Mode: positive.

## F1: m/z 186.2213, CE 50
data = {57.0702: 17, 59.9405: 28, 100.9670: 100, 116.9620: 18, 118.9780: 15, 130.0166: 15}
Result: Ion formula C12H28N+; adduct and structure open. A better scan would help confirm this. Much of the strong signal is not assigned to this ion. The spectrum may be mixed. Elutes at 19.2 min.

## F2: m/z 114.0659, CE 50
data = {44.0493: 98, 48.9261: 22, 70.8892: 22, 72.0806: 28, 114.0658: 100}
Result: Ion formula probably C4H8N3O+. The spectrum may be mixed. Elutes at 19.2 min.
Chance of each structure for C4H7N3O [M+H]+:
  0.26 Creatinine, CN1CC(=O)NC1=N
  0.74 something else
Peak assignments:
  m/z 44.0493 C2H6N+ (loss of C2H2N2O)
  m/z 114.0658 precursor

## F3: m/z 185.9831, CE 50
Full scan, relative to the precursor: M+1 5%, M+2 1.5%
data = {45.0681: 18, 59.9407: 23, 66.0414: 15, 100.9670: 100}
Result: Reads as inorganic or metal-containing ion. Elutes at 19.3 min.

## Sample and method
Mass spectrometer: Thermo Orbitrap Exploris 240
Sample: run type: blank
Title: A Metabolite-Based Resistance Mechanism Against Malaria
